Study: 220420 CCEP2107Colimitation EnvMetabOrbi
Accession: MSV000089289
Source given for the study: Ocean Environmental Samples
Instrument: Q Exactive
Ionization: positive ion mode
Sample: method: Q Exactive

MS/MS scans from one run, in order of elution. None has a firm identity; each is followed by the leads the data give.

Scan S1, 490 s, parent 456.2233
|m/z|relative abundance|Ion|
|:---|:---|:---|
|407.169|1.00||
|117.055|0.80|C5H9O3+|
|361.165|0.71|C20H25O6+ (C2H9NO3 lost)|
|389.159|0.71||
|421.178|0.67||
|329.139|0.67|C19H21O5+|
|109.065|0.56|C7H9O+|
|269.117|0.54||
|379.175|0.52|C20H27O7+ (C2H7NO2 lost)|
|301.144|0.52||
ID: Likely formula C22H30O9 ([M+NH4]+, ion C22H34NO9+). (p = 0.93)

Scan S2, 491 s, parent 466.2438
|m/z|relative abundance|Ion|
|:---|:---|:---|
|223.133|1.00|C13H19O3+|
|135.081|0.77|C9H11O+|
|179.107|0.40|C11H15O2+|
|431.207|0.24|C24H31O7+ (H2O + NH3 lost)|
|131.086|0.17|C10H11+|
|449.223|0.17||
|159.081|0.17|C11H11O+|
|102.055|0.16||
|399.180|0.16|C23H27O6+ (CH9NO2 lost)|
|79.054|0.16|C6H7+|
ID: Likely formula C24H32O8 ([M+NH4]+, ion C24H36NO8+). (p = 0.86)

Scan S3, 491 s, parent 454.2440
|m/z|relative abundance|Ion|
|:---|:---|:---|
|419.211|1.00||
|405.200|0.94||
|359.186|0.84|C21H27O5+ (C2H9NO3 lost)|
|387.182|0.82||
|405.144|0.69||
|341.176|0.65|C21H25O4+|
|327.160|0.59|C20H23O4+|
|401.193|0.57||
|359.148|0.54||
|369.170|0.53|C22H25O5+ (CH11NO3 lost)|
ID: Likely formula C23H32O8 ([M+NH4]+, ion C23H36NO8+). (p = 0.96)

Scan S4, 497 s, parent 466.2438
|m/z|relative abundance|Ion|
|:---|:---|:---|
|431.206|1.00||
|135.081|0.94|C9H11O+|
|371.186|0.66|C22H27O5+ (C2H9NO3 lost)|
|449.223|0.64||
|399.182|0.64|C23H27O6+ (CH9NO2 lost)|
|137.060|0.63|C8H9O2+|
|417.196|0.56||
|107.086|0.55|C8H11+|
|353.175|0.52|C22H25O4+|
|385.202|0.51|C23H29O5+ (CH7NO3 lost)|
ID: Likely formula C24H32O8 ([M+NH4]+, ion C24H36NO8+). (p = 0.99).
Structure candidates for C24H32O8 [M+NH4]+, most likely first: 6-Hydroxychrolactomycin, C=C1C(=O)C2(OC)C(=O)OC34CC(C)C(C(=O)O)=CC3CCCC(C)C(O)C(C)C1OC24 (0.15) | COC(=O)C1CCC2(C)OC(=O)C(OC)=C(C(C)C)C2CC=C(C)C2OC(=O)CC2C1=O (in silico) (0.04) | other (0.81)

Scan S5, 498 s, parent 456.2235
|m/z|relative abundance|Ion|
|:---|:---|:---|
|407.168|1.00||
|389.153|0.77||
|329.138|0.67|C19H21O5+|
|361.165|0.65|C20H25O6+ (C2H9NO3 lost)|
|421.180|0.62||
|389.204|0.61|C18H31NO8+•|
|379.175|0.57|C20H27O7+ (C2H7NO2 lost)|
|347.149|0.53|C19H23O6+|
|107.086|0.48|C8H11+|
|301.144|0.47||
ID: Ion formula C22H34NO9+; adduct and structure open. (p = 1.00)

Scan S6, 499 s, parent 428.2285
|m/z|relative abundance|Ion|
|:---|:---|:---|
|165.091|1.00|C10H13O2+|
|197.117|0.53|C11H17O3+|
|95.049|0.25|C6H7O+|
|83.049|0.24|C5H7O+|
|109.065|0.22|C7H9O+|
|157.086|0.17|C8H13O3+|
|95.086|0.14|C7H11+|
|125.060|0.13|C7H9O2+|
|214.144|0.12|C11H20NO3+|
|123.081|0.12|C8H11O+|
ID: Likely formula C21H30O8 ([M+NH4]+, ion C21H34NO8+). This scan alone may not settle the call. (p = 0.92)

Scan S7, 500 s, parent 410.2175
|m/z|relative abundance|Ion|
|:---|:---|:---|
|361.165|1.00|C20H25O6+ (CH7NO lost)|
|375.180|0.93|C21H27O6+ (H2O + NH3 lost)|
|393.191|0.89|C21H29O7+ (NH3 lost)|
|315.160|0.74|C19H23O4+ (C2H9NO3 lost)|
|343.154|0.69|C20H23O5+ (CH9NO2 lost)|
|333.170|0.56|C19H25O5+ (C2H7NO2 lost)|
|347.186|0.56|C20H27O5+ (CH5NO2 lost)|
|375.219|0.50||
|393.310|0.48||
|297.149|0.48|C19H21O3+|
ID: Likely formula C21H28O7 ([M+NH4]+, ion C21H32NO7+). (p = 0.89)

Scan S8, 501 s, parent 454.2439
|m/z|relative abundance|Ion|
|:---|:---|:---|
|419.210|1.00||
|405.192|0.98|C22H29O7+ (CH7NO lost)|
|387.182|0.78||
|359.186|0.77|C21H27O5+ (C2H9NO3 lost)|
|405.152|0.71||
|327.159|0.60|C20H23O4+|
|345.169|0.57|C20H25O5+|
|109.065|0.55|C7H9O+|
|341.175|0.55|C21H25O4+|
|95.086|0.54|C7H11+|
ID: Likely formula C23H32O8 ([M+NH4]+, ion C23H36NO8+). Class: Prenol lipids. (p = 0.98)

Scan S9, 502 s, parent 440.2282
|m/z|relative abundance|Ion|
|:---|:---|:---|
|391.177|1.00|C21H27O7+ (CH7NO lost)|
|373.165|0.74|C21H25O6+ (CH9NO2 lost)|
|345.170|0.74|C20H25O5+ (C2H9NO3 lost)|
|405.189|0.69||
|423.205|0.54||
|313.144|0.53|C19H21O4+|
|327.160|0.51|C20H23O4+|
|331.154|0.49|C19H23O5+|
|285.149|0.40||
|267.138|0.40||
ID: Likely formula C22H30O8 ([M+NH4]+, ion C22H34NO8+). This scan alone may not settle the call. (p = 0.93)

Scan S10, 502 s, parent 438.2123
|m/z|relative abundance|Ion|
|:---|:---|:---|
|403.213|1.00||
|389.157|0.96||
|421.179|0.72||
|403.174|0.71||
|343.154|0.68|C20H23O5+ (C2H9NO3 lost)|
|371.148|0.54||
|371.187|0.52||
|375.180|0.51|C21H27O6+ (CH5NO2 lost)|
|343.191|0.51|C21H27O4+ (CH5NO4 lost)|
|361.165|0.49|C20H25O6+ (C2H7NO2 lost)|
ID: Likely formula C22H28O8 ([M+NH4]+, ion C22H32NO8+). (p = 0.94)

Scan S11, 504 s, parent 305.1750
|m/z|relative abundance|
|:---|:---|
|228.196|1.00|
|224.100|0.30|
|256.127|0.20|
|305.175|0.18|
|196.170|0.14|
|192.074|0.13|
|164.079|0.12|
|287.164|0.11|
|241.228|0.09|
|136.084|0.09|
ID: Ion formula C18H25O4+; adduct and structure open. This scan alone may not settle the call. Much of the strong signal is not assigned to this ion.

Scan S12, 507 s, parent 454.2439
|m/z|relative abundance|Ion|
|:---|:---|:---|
|405.197|1.00||
|387.182|0.92|C22H27O6+ (CH9NO2 lost)|
|419.209|0.86||
|359.186|0.75|C21H27O5+ (C2H9NO3 lost)|
|341.175|0.60|C21H25O4+|
|359.148|0.57||
|327.159|0.56|C20H23O4+|
|299.128|0.56||
|369.170|0.53|C22H25O5+ (CH11NO3 lost)|
|119.086|0.51|C9H11+|
ID: Likely formula C23H32O8 ([M+NH4]+, ion C23H36NO8+). (p = 0.89)

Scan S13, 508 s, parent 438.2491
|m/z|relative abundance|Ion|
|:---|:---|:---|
|389.159|1.00||
|403.218|0.95||
|343.154|0.81|C20H23O5+ (C3H13NO2 lost)|
|371.186|0.76|C22H27O5+ (CH9NO2 lost)|
|421.176|0.67||
|343.191|0.63|C21H27O4+ (C2H9NO3 lost)|
|389.198|0.62||
|403.165|0.61||
|421.234|0.61||
|283.133|0.61||
ID: Likely formula C23H32O7 ([M+NH4]+, ion C23H36NO7+). (p = 0.95)

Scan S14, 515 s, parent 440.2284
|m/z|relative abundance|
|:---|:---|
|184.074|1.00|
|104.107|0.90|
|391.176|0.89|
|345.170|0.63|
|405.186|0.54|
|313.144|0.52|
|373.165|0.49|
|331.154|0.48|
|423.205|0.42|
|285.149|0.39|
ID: Candidate ion formulas, none certain: C22H34NO8+ 0.82. Assuming C22H34NO8+: main product ions: 391.176 C21H27O7+, 373.165 C21H25O6+, 345.170 C20H25O5+, 331.154 C19H23O5+, 313.144 C19H21O4+.

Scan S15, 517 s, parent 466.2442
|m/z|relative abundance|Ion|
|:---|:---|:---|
|431.202|1.00||
|371.186|0.99|C22H27O5+ (C2H9NO3 lost)|
|417.194|0.97||
|399.180|0.95|C23H27O6+ (CH9NO2 lost)|
|107.086|0.84|C8H11+|
|449.221|0.79||
|109.101|0.66|C8H13+|
|95.049|0.65|C6H7O+|
|93.070|0.65|C7H9+|
|105.070|0.62|C8H9+|
ID: Likely formula C24H32O8 ([M+NH4]+, ion C24H36NO8+). (p = 0.97)

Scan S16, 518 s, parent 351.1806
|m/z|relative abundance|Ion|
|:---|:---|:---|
|287.201|1.00||
|107.086|0.79|C8H11+|
|159.117|0.78|C12H15+|
|273.149|0.76|C17H21O3+ (C2H6O3 lost)|
|333.206|0.75||
|319.154|0.75|C18H23O5+ (CH4O lost)|
|95.086|0.70|C7H11+|
|167.107|0.68|C10H15O2+|
|121.101|0.63|C9H13+|
|301.144|0.62|C18H21O4+ (CH6O2 lost)|
ID: Ion formula C19H27O6+; adduct and structure open. (p = 0.99)

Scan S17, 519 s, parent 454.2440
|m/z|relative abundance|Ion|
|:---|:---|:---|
|405.196|1.00||
|387.180|0.73|C22H27O6+ (CH9NO2 lost)|
|419.207|0.72|C23H31O7+ (H2O + NH3 lost)|
|359.186|0.69|C21H27O5+ (C2H9NO3 lost)|
|341.175|0.64|C21H25O4+|
|327.159|0.56|C20H23O4+|
|81.070|0.54|C6H9+|
|119.086|0.53|C9H11+|
|107.086|0.50|C8H11+|
|95.086|0.49|C7H11+|
ID: Likely formula C23H32O8 ([M+NH4]+, ion C23H36NO8+). (p = 0.97)

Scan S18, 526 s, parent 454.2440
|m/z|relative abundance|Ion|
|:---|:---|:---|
|405.194|1.00||
|387.181|0.74|C22H27O6+ (CH9NO2 lost)|
|419.206|0.72|C23H31O7+ (H2O + NH3 lost)|
|359.186|0.70|C21H27O5+ (C2H9NO3 lost)|
|327.159|0.65|C20H23O4+|
|107.086|0.54|C8H11+|
|133.101|0.53|C10H13+|
|377.201|0.50||
|109.065|0.49|C7H9O+|
|113.024|0.48|C5H5O3+|
ID: Likely formula C23H32O8 ([M+NH4]+, ion C23H36NO8+). (p = 0.93)

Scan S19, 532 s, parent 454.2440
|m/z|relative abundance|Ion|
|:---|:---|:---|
|405.193|1.00||
|387.180|0.67|C22H27O6+ (CH9NO2 lost)|
|419.206|0.67|C23H31O7+ (H2O + NH3 lost)|
|359.186|0.62|C21H27O5+ (C2H9NO3 lost)|
|327.160|0.54|C20H23O4+|
|107.086|0.50|C8H11+|
|299.164|0.42||
|109.065|0.42|C7H9O+|
|341.175|0.41|C21H25O4+|
|437.221|0.41||
ID: Likely formula C23H32O8 ([M+NH4]+, ion C23H36NO8+). This scan alone may not settle the call. (p = 0.93)

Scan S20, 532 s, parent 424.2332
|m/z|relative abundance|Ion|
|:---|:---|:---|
|389.196|1.00|C22H29O6+ (H2O + NH3 lost)|
|375.181|0.98|C21H27O6+ (CH7NO lost)|
|329.175|0.84|C20H25O4+ (C2H9NO3 lost)|
|357.170|0.82|C21H25O5+ (CH9NO2 lost)|
|407.209|0.76||
|297.149|0.72|C19H21O3+|
|135.081|0.62|C9H11O+|
|375.142|0.59||
|315.159|0.57|C19H23O4+|
|347.186|0.55|C20H27O5+ (C2H7NO2 lost)|
ID: Likely formula C22H30O7 ([M+NH4]+, ion C22H34NO7+). This scan alone may not settle the call. (p = 0.92)

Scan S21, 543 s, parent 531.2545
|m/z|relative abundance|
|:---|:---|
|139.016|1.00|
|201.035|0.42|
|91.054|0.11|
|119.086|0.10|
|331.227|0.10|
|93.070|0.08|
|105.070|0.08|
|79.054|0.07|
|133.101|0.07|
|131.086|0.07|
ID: Candidate ion formulas, none certain: C26H44O7PS+ 0.10. Small ions: 133.101 C10H13+, 131.086 C10H11+, 119.086 C9H11+, 105.070 C8H9+, 93.070 C7H9+, 91.054 C7H7+, 79.054 C6H7+.

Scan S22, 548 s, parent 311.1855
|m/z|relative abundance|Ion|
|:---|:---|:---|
|209.117|1.00|C12H17O3+|
|237.112|0.78|C13H17O4+ (C4H10O lost)|
|255.123|0.14|C13H19O5+ (C4H8 lost)|
|153.055|0.09|C8H9O3+|
|293.175|0.07|C17H25O4+ (H2O lost)|
|311.187|0.05|C17H27O5+ (precursor)|
|191.107|0.05|C12H15O2+|
|181.050|0.04|C9H9O4+|
|111.044|0.04|C6H7O2+|
|181.122|0.03||
ID: Likely formula C17H26O5 ([M+H]+, ion C17H27O5+). (p = 0.83)

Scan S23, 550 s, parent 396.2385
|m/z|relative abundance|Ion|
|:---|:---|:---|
|163.052|1.00||
|361.201|0.99|C21H29O5+ (H2O + NH3 lost)|
|347.186|0.82|C20H27O5+ (CH7NO lost)|
|127.076|0.71|C7H11O2+|
|329.175|0.66|C20H25O4+ (CH9NO2 lost)|
|347.148|0.60||
|301.180|0.53|C19H25O3+ (C2H9NO3 lost)|
|379.213|0.50|C21H31O6+ (NH3 lost)|
|85.065|0.44|C5H9O+|
|287.164|0.43|C18H23O3+|
ID: Likely formula C21H30O6 ([M+NH4]+, ion C21H34NO6+). (p = 0.96)

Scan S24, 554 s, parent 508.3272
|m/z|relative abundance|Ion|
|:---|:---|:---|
|104.107|1.00|C5H14NO+|
|508.327|0.59|C28H46NO7+ (precursor)|
|132.102|0.19|C6H14NO2+|
|86.097|0.04||
ID: Likely CCC=CCC=CCC=CCC=CCC=CCC(=O)OCC(O)COC(OCC[N+](C)(C)C)C(=O)[O-] or a close isomer (C28H45NO7, [M+H]+). (p = 0.71).
Structure candidates for C28H45NO7 [M+H]+, most likely first: CCC=CCC=CCC=CCC=CCC=CCC(=O)OCC(O)COC(OCC[N+](C)(C)C)C(=O)[O-] (0.71) | other (0.29)

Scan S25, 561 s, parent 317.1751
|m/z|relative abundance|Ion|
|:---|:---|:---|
|317.175|1.00|C19H25O4+ (precursor)|
|257.154|0.50|C17H21O2+ (C2H4O2 lost)|
|299.164|0.50|C19H23O3+ (H2O lost)|
|299.201|0.47||
|271.170|0.39|C18H23O2+ (CH2O2 lost)|
|133.101|0.39|C10H13+|
|107.086|0.39|C8H11+|
|179.107|0.38|C11H15O2+|
|285.149|0.36|C18H21O3+ (CH4O lost)|
|235.169|0.36|C15H23O2+ (C4H2O2 lost)|
ID: Likely formula C19H24O4 ([M+H]+, ion C19H25O4+). (p = 0.71)

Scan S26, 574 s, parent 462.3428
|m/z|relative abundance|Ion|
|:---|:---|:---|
|104.107|1.00|C5H14NO+|
|462.343|0.96|C24H48NO7+ (precursor)|
|132.102|0.20|C6H14NO2+|
|81.070|0.05|C6H9+|
|119.086|0.05|C9H11+|
|107.086|0.05|C8H11+|
|133.101|0.04|C10H13+|
|109.065|0.04||
|95.086|0.04||
|93.070|0.04||
ID: Tentatively LDGCC 14:0, CCCCCCCCCCCCCC(=O)OCC(O)COC(OCC[N+](C)(C)C)C(=O)[O-] or a related isomer (C24H47NO7, [M+H]+). (p = 0.64).
Structure candidates for C24H47NO7 [M+H]+, most likely first: LDGCC 14:0, CCCCCCCCCCCCCC(=O)OCC(O)COC(OCC[N+](C)(C)C)C(=O)[O-] (0.43) | other (0.57)

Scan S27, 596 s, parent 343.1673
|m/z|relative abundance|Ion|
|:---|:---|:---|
|298.238|1.00||
|256.227|0.52||
|107.086|0.41|C8H11+|
|121.101|0.30|C9H13+|
|187.112|0.28|C13H15O+|
|149.096|0.27|C10H13O+|
|95.086|0.26|C7H11+|
|109.101|0.26|C8H13+|
|271.170|0.22|C18H23O2+ (H5ClO2 lost)|
|243.175|0.22|C17H23O+ (CH5ClO3 lost)|
ID: Best ion formula, uncertain: C18H28ClO4+. This ion alone may not settle the call. (p = 0.87)

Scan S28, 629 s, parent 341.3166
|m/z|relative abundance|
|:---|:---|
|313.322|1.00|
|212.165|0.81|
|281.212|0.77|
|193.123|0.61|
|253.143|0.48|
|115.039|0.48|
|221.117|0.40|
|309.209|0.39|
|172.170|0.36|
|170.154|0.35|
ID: Likely formula C20H40N2O2 ([M+H]+, ion C20H41N2O2+). Much of the strong signal is not assigned to this ion.

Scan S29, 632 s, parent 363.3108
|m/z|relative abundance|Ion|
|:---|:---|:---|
|89.060|1.00||
|195.123|0.81|C8H19O5+|
|133.086|0.53||
|151.097|0.11|C6H15O4+|
|331.191|0.07||
|107.070|0.07|C4H11O3+|
|282.158|0.07||
|177.112|0.07||
|240.147|0.07||
|119.086|0.05|C9H11+|
ID: Tentatively 3,6,9,12-Tetraoxatetracosan-1-ol, CCCCCCCCCCCCOCCOCCOCCOCCO or a related isomer (C20H42O5, [M+H]+). (p = 0.56).
Structure candidates for C20H42O5 [M+H]+, most likely first: 3,6,9,12-Tetraoxatetracosan-1-ol, CCCCCCCCCCCCOCCOCCOCCOCCO (0.29) | 2-[2-[2-[2-(3-methylundecoxy)ethoxy]ethoxy]ethoxy]ethanol, CCCCCCCCC(C)CCOCCOCCOCCOCCO (0.03) | other (0.68)

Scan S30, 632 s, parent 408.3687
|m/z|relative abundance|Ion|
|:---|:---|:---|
|195.123|1.00|C8H19O5+|
|89.060|0.36||
|133.086|0.25||
|133.101|0.12|C10H13+|
|107.086|0.12|C8H11+|
|95.086|0.11|C7H11+|
|109.101|0.11|C8H13+|
|121.101|0.11|C9H13+|
|81.070|0.10|C6H9+|
|205.086|0.08||
ID: Tentatively 2-[2-[2-(2-tetradecoxyethoxy)ethoxy]ethoxy]ethanol, CCCCCCCCCCCCCCOCCOCCOCCOCCO or a related isomer (C22H46O5, [M+NH4]+). Class: Organooxygen compounds. This scan alone may not settle the call. (p = 0.59).
Structure candidates for C22H46O5 [M+NH4]+, most likely first: 2-[2-[2-(2-tetradecoxyethoxy)ethoxy]ethoxy]ethanol, CCCCCCCCCCCCCCOCCOCCOCCOCCO (0.59) | other (0.41)

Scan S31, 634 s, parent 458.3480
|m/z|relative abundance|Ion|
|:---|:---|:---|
|315.181|1.00|C16H27O6+|
|89.060|0.90||
|121.065|0.89|C8H9O+|
|133.086|0.65||
|165.091|0.54|C10H13O2+|
|85.101|0.27|C6H13+|
|441.322|0.25|C25H45O6+ (NH3 lost)|
|209.117|0.22|C12H17O3+|
|247.206|0.22|C17H27O+|
|291.232|0.21||
ID: Tentatively CCCCCCCCCc1ccc(OCCOCCOCCOCCOCCO)cc1 or a related isomer (C25H44O6, [M+NH4]+). Class: Benzene and substituted derivatives. (p = 0.51).
Structure candidates for C25H44O6 [M+NH4]+, most likely first: CCCCCCC(C)(C)c1ccc(OCCOCCOCCOCCOCCO)cc1 (0.28) | CCCCCCCCCc1ccc(OCCOCCOCCOCCOCCO)cc1 (0.14) | other (0.58)

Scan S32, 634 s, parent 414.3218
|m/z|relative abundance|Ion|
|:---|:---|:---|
|271.154|1.00|C14H23O5+|
|121.065|0.67|C8H9O+|
|89.060|0.47||
|165.091|0.42|C10H13O2+|
|85.101|0.24|C6H13+|
|133.086|0.24||
|209.117|0.11|C12H17O3+|
|93.070|0.11|C7H9+|
|397.295|0.08|C23H41O5+ (NH3 lost)|
|147.081|0.07|C10H11O+|
ID: Likely formula C23H40O5 ([M+NH4]+, ion C23H44NO5+). (p = 0.99).
Structure candidates for C23H40O5 [M+NH4]+, most likely first: CCCCCCC(C)(C)c1ccc(OCCOCCOCCOCCO)cc1 (0.30) | other (0.70)

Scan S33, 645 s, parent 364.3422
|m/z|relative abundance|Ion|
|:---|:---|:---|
|241.217|1.00||
|89.060|0.54||
|85.101|0.39|C6H13+|
|151.097|0.38|C6H15O4+|
|103.075|0.22|C5H11O2+|
|139.111|0.18|C9H15O+|
|250.131|0.16||
|83.086|0.16|C6H11+|
|121.101|0.16|C9H13+|
|81.070|0.15|C6H9+|
ID: Likely formula C20H42O4 ([M+NH4]+, ion C20H46NO4+). This scan alone may not settle the call. (p = 0.70)

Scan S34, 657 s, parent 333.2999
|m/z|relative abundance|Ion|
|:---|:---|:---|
|89.060|1.00||
|151.097|0.83|C6H15O4+|
|133.086|0.15||
|85.101|0.05|C6H13+|
|107.071|0.04|C4H11O3+|
|301.216|0.02||
|119.086|0.02||
|191.143|0.02||
|173.133|0.02||
|117.090|0.01||
ID: Tentatively 2-[2-(2-tridecoxyethoxy)ethoxy]ethanol, CCCCCCCCCCCCCOCCOCCOCCO or a related isomer (C19H40O4, [M+H]+). Class: Organooxygen compounds. (p = 0.69).
Structure candidates for C19H40O4 [M+H]+, most likely first: 2-[2-(2-tridecoxyethoxy)ethoxy]ethanol, CCCCCCCCCCCCCOCCOCCOCCO (0.69) | other (0.31)
